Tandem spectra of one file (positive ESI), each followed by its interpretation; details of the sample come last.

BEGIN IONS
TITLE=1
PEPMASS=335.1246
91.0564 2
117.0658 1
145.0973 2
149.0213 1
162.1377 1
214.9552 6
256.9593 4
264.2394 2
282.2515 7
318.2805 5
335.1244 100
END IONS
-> Best ion formula, uncertain: C19H20NaO4+. Retention 2.9 min.

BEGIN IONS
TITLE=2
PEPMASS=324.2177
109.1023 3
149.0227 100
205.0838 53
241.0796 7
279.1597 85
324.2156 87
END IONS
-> Ion C18H30NO4+, likely [M+NH4]+ of C18H26O4; structure open. Likely class: Benzene and substituted derivatives. This scan alone may not settle the call. Confidence 0.90. Retention 3.0 min.
Peaks: 149.0227: C8H5O3+; 279.1597: C16H23O4+; 324.2156: C18H30NO4+ precursor

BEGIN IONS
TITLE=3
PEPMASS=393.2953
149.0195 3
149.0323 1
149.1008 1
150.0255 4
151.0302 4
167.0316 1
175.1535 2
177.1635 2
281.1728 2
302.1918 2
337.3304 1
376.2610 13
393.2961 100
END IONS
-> Best ion formula, uncertain: C22H42NaO4+. Another ion of the same compound would help confirm this. Retention 2.9 min.

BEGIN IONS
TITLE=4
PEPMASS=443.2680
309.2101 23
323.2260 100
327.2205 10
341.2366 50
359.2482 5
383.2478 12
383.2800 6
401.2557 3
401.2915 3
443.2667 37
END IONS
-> Losses from the precursor: C2H4O2 to 383.2478. Tentative formulas, best first: C29H35N2O2+ (score 0.12, explains 89%); C21H39N4O4S+ (score 0.09, explains 89%). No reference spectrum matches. Retention 3.2 min.

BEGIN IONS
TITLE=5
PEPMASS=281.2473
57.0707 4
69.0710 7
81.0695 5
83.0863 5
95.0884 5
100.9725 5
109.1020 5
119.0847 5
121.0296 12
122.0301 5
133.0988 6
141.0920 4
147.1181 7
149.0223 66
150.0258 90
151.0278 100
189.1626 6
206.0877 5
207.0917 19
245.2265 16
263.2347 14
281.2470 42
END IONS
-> Best ion formula, uncertain: C18H33O2+. This scan alone may not settle the call. Much of the strong signal is not assigned to this ion. Retention 2.9 min.

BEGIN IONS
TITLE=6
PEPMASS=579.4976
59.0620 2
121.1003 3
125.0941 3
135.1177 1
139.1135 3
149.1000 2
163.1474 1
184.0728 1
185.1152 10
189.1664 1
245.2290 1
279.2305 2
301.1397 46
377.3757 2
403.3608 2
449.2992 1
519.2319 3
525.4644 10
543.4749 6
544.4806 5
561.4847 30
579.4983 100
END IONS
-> Losses from the precursor: H2O to 561.4847, 2 H2O to 543.4749, 3 H2O to 525.4644. Low-mass fragments fit 121.1003 C9H13+. Formula: undetermined. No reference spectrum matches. Retention 2.9 min.

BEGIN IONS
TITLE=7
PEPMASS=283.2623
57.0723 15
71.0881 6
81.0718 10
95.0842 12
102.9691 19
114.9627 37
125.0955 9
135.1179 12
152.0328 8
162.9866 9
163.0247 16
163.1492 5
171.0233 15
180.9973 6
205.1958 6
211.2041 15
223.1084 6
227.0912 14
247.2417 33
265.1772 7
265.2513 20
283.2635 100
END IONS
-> The ion is C18H35O2+. Retention 3.0 min.

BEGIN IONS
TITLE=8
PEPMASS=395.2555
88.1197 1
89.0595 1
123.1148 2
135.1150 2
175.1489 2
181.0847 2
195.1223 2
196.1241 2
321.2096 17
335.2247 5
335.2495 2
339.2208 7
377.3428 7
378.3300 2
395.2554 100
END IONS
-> The ion is C21H40KO4+. Another ion of the same compound would help confirm this. Retention 2.9 min.

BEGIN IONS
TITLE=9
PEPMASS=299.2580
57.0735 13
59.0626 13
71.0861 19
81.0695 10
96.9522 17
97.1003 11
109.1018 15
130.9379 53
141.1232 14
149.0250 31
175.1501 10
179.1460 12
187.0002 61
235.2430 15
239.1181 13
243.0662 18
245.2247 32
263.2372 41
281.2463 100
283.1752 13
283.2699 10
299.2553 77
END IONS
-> The ion is C18H35O3+. This scan alone may not settle the call. Retention 3.1 min.

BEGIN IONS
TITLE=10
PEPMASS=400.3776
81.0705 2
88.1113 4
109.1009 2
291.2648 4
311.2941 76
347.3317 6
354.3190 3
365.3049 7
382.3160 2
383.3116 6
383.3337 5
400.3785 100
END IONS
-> Best ion formula, uncertain: C24H50NO3+. Confidence 0.56. Retention 3.2 min.
Peaks: 88.1113: C5H14N+; 311.2941: C20H39O2+; 347.3317: C24H43O+; 400.3785: C24H50NO3+ precursor
Chance of each structure: 13-oxotetracosanoic acid, CCCCCCCCCCCC(=O)CCCCCCCCCCCC(=O)O as [M+NH4]+: 8%; 2-hydroxyethyl-dimethyl-(2-octadecanoyloxyethyl)azanium, CCCCCCCCCCCCCCCCCC(=O)OCC[N+](C)(C)CCO as [M]+: 5%; something else: 87%

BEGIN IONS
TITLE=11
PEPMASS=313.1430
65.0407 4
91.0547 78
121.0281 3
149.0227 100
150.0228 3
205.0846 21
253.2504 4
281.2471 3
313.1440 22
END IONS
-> Likely Benzyl butyl phthalate, CCCCOC(=O)c1ccccc1C(=O)OCc1ccccc1 or a close isomer (C19H20O4, [M+H]+). Likely class: Benzene and substituted derivatives. Confidence 0.81. Retention 3.1 min.
Peaks: 91.0547: C7H7+; 149.0227: C8H5O3+; 205.0846: C12H13O3+; 313.1440: C19H21O4+ precursor
Chance of each structure for C19H20O4 [M+H]+: Benzyl butyl phthalate, CCCCOC(=O)c1ccccc1C(=O)OCc1ccccc1: 45%; something else: 55%

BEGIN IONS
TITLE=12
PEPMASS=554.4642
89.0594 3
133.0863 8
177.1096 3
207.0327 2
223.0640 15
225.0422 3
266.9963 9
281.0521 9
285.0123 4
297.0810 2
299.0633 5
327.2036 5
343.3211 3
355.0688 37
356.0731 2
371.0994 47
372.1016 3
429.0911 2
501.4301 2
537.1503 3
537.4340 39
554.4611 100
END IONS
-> Low-mass fragments fit 133.0863 C6H13O3+, 89.0594 C4H9O2+. Formula: undetermined. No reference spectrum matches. Retention 3.0 min.

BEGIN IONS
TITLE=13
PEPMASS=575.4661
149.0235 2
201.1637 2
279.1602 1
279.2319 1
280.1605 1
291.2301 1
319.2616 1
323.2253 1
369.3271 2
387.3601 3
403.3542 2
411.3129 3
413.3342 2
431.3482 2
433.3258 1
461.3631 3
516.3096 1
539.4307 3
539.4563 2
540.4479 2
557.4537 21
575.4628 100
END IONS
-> Best ion formula, uncertain: C36H63O5+. Confidence 0.86. Retention 3.1 min.
Peaks: 149.0235: C8H5O3+; 201.1637: C15H21+; 279.1602: C16H23O4+; 279.2319: C18H31O2+; 291.2301: C19H31O2+; 319.2616: C21H35O2+; 387.3601: C27H47O+; 403.3542: C27H47O2+; 461.3631: C29H49O4+; 557.4537: C36H61O4+; 575.4628: C36H63O5+ precursor

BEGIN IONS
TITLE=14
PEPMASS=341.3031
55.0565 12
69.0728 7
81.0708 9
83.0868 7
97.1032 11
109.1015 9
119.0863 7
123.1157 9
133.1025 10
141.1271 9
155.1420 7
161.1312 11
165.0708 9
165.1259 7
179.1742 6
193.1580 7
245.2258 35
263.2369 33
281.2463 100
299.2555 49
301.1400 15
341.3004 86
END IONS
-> Losses from the precursor: C3H6 to 299.2555. Low-mass fragments fit 119.0863 C9H11+, 109.1015 C8H13+, 81.0708 C6H9+. Formula: undetermined. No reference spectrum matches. Retention 2.9 min.

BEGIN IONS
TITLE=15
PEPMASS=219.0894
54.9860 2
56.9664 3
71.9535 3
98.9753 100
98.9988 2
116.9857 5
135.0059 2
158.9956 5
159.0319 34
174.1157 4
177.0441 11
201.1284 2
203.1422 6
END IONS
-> Likely metal adduct ion. Confidence 0.71. Retention 2.9 min.

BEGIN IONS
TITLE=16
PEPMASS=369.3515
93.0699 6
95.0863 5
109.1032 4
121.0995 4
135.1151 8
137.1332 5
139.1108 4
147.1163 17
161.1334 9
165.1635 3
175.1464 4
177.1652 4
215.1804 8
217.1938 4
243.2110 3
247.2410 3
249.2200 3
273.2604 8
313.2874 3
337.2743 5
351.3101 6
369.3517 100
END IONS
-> The ion is C27H45+. This scan alone may not settle the call. Confidence 0.97. Retention 3.0 min.
Peaks: 93.0699: C7H9+; 95.0863: C7H11+; 137.1332: C10H17+; 147.1163: C11H15+; 165.1635: C12H21+; 215.1804: C16H23+; 217.1938: C16H25+; 243.2110: C18H27+; 247.2410: C18H31+; 313.2874: C23H37+; 369.3517: C27H45+ precursor
Chance of each structure for C27H46O [M+H-H2O]+: Cholesterol, CC(C)CCCC(C)C1CCC2C3CC=C4CC(O)CCC4(C)C3CCC12C: 10%; CC(C)CCCC(C)C1CCC2C3CC(O)C4=CCCCC4(C)C3CCC12C: 5%; CC(C)CCCC(C)C1CCC2C3C(O)CC4=CCCCC4(C)C3CCC12C: 3%; something else: 82%

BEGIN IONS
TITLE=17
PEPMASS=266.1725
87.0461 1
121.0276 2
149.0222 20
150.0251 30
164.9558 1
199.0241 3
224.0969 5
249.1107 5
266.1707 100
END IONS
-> The ion is C13H25NNaO3+. Another ion of the same compound would help confirm this. Retention 3.1 min.

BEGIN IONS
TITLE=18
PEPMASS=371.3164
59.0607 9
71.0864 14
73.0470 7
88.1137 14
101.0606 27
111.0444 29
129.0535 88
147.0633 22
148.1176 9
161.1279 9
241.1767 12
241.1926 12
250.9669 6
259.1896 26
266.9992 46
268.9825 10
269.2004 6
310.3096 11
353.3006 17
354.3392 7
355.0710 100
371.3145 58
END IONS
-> The ion is C22H43O4+. Retention 3.0 min.

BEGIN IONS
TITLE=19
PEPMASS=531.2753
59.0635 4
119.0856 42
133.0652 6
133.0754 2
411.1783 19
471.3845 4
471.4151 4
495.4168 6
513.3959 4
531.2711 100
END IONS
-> Low-mass fragments fit 119.0856 C9H11+. Tentative formulas, best first: C33H39O6+ (score 0.29, explains 53%). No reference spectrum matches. Retention 3.0 min.

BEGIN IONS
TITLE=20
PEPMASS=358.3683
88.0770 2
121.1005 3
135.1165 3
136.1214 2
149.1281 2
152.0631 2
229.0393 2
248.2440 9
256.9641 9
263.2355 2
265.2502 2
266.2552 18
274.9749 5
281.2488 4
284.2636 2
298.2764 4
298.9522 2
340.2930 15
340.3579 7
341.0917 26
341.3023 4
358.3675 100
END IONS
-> Best ion formula, uncertain: C22H48NO2+. The call may need more than this one scan. Retention 3.0 min.

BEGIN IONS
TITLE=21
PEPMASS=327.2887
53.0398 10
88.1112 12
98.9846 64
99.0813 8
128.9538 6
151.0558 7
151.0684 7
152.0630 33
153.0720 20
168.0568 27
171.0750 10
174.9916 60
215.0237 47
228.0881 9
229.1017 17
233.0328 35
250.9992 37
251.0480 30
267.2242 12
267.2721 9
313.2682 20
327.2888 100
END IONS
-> Best ion formula, uncertain: C20H39O3+. The call may need more than this one scan. Retention 3.0 min.

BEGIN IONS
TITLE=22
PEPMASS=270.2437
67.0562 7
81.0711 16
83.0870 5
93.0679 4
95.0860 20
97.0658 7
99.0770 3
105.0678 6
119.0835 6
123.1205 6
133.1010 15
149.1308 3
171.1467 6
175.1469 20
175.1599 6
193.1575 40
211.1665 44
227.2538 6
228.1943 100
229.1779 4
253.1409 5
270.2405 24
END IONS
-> Low-mass fragments fit 95.0860 C7H11+. Formula: undetermined. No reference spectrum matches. Retention 3.1 min.

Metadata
Organism or sample type: Homo sapiens
Study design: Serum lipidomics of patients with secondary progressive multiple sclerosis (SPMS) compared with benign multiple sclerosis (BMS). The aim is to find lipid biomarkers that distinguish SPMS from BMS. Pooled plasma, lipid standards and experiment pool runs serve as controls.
Preparation in this study: Serum lipid extraction.
Sample metadata: method: LC-QTOF positive mode; clinical group: secondary progressive multiple sclerosis; material: serum
Title: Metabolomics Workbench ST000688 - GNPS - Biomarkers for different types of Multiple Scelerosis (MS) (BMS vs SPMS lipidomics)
